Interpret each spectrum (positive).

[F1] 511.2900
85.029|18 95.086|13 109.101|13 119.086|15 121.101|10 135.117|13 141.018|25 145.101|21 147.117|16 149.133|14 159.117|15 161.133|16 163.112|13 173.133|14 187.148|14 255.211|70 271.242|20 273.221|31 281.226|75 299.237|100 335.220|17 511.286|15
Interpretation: C27H43O9+; most likely C27H42O9 as [M+H]+. No structure assigned. Likely class: Steroids and steroid derivatives. A better scan would help confirm this. Estimated probability 0.85. Eluted at 216 s.
Peaks:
- 85.029: C4H5O2+
- 95.086: C7H11+
- 109.101: C8H13+
- 119.086: C9H11+
- 121.101: C9H13+
- 135.117: C10H15+
- 141.018: C6H5O4+
- 145.101: C11H13+
- 147.117: C11H15+
- 149.133: C11H17+
- 159.117: C12H15+
- 161.133: C12H17+
- 163.112: C11H15O+
- 173.133: C13H17+
- 187.148: C14H19+
- 255.211: C19H27+
- 271.242: C20H31+
- 273.221: C19H29O+
- 281.226: C21H29+
- 299.237: C21H31O+
- 511.286: C27H43O9+ precursor

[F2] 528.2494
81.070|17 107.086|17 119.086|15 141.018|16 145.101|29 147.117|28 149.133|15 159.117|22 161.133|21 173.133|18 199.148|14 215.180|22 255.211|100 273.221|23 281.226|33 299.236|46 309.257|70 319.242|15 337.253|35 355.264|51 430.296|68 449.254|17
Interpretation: Fragments with one fitting formula: 173.133 C13H17+, 161.133 C12H17+, 159.117 C12H15+, 149.133 C11H17+, 147.117 C11H15+, 145.101 C11H13+, 119.086 C9H11+, 107.086 C8H11+, 81.070 C6H9+. Eluted at 215 s.

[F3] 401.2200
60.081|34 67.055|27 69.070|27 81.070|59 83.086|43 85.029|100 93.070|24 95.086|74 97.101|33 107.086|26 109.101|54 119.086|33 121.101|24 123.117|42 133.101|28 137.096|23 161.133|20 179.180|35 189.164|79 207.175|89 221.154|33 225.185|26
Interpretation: Fragments with one fitting formula: 161.133 C12H17+, 137.096 C9H13O+, 133.101 C10H13+, 123.117 C9H15+, 121.101 C9H13+, 119.086 C9H11+, 109.101 C8H13+, 107.086 C8H11+, 97.101 C7H13+, 95.086 C7H11+, 93.070 C7H9+, 85.029 C4H5O2+, 83.086 C6H11+, 81.070 C6H9+, 69.070 C5H9+, 67.055 C5H7+, 60.081 C3H10N+. Eluted at 217 s.

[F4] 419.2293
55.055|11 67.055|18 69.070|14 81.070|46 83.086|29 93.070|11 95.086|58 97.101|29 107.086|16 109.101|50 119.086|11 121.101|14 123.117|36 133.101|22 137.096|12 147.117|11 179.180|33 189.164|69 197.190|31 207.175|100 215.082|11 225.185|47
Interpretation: C20H35O9+; most likely C20H34O9 as [M+H]+. No structure assigned. Estimated probability 0.86. Eluted at 217 s.
Peaks:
- 55.055: C4H7+
- 67.055: C5H7+
- 69.070: C5H9+
- 81.070: C6H9+
- 83.086: C6H11+
- 93.070: C7H9+
- 95.086: C7H11+
- 97.101: C7H13+
- 107.086: C8H11+
- 109.101: C8H13+
- 119.086: C9H11+
- 121.101: C9H13+
- 123.117: C9H15+
- 133.101: C10H13+
- 137.096: C9H13O+
- 147.117: C11H15+
- 179.180: C13H23+
- 189.164: C14H21+
- 197.190: C13H25O+
- 207.175: C14H23O+
- 225.185: C14H25O2+ loss of C6H10O7

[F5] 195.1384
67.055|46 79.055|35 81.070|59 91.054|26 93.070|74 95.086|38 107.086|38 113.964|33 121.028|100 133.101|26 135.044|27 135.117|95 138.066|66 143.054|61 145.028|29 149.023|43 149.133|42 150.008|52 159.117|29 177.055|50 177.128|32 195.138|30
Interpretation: Mass differences fit H2O to 177.128, 2 H2O to 159.117, CH2O2 to 149.133, C2H4O2 to 135.117. Fragments with one fitting formula: 149.133 C11H17+, 138.066 C6H8N3O+, 135.117 C10H15+, 133.101 C10H13+, 107.086 C8H11+, 95.086 C7H11+, 93.070 C7H9+, 91.054 C7H7+, 81.070 C6H9+, 79.055 C6H7+, 67.055 C5H7+. Eluted at 219 s.

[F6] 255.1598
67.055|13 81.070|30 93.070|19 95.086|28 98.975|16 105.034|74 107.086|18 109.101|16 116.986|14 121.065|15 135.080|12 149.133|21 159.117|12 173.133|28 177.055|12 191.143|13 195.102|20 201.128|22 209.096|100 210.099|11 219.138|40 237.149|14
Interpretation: Ion formula C14H23O4+; adduct and structure open. Estimated probability 1.00. Eluted at 218 s.
Peaks:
- 67.055: C5H7+ loss of C9H16O4
- 81.070: C6H9+ loss of C8H14O4
- 93.070: C7H9+ loss of C7H14O4
- 95.086: C7H11+ loss of C7H12O4
- 105.034: C7H5O+ loss of C7H18O3
- 107.086: C8H11+ loss of C6H12O4
- 109.101: C8H13+ loss of C6H10O4
- 121.065: C8H9O+ loss of C6H14O3
- 135.080: C9H11O+ loss of C5H12O3
- 149.133: C11H17+ loss of C3H6O4
- 159.117: C12H15+ loss of C2H8O4
- 173.133: C13H17+ loss of CH6O4
- 191.143: C13H19O+ loss of CH2O2 + H2O
- 195.102: C11H15O3+ loss of C3H8O
- 201.128: C14H17O+ loss of 3 H2O
- 219.138: C14H19O2+ loss of 2 H2O
- 237.149: C14H21O3+ loss of H2O

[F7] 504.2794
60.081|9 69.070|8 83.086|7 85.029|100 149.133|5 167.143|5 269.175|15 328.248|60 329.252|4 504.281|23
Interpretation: Ion formula probably C24H42NO10+. A better scan would help confirm this. Estimated probability 0.75. Eluted at 217 s.
Peaks:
- 60.081: C3H10N+
- 69.070: C5H9+
- 83.086: C6H11+
- 85.029: C4H5O2+
- 149.133: C11H17+
- 167.143: C11H19O+
- 269.175: C15H25O4+
- 328.248: C18H34NO4+ loss of C6H8O6
- 504.281: C24H42NO10+ precursor

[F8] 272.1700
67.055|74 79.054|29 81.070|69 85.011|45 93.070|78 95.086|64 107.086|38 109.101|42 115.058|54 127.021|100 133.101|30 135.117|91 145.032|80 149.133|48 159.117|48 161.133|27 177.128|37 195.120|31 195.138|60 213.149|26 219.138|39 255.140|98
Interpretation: Fragments with one fitting formula: 149.133 C11H17+, 81.070 C6H9+, 79.054 C6H7+, 67.055 C5H7+. Eluted at 216 s.

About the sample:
Source: Homo sapiens
Instrument: Q Exactive
Study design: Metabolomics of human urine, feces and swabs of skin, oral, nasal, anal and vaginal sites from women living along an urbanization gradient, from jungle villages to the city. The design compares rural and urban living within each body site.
Extract: methanol
Method: C18 positive ESI, Q Exactive
Material: urine
Clinical group: healthy
Data set: Amerindians UrbanizationGradient
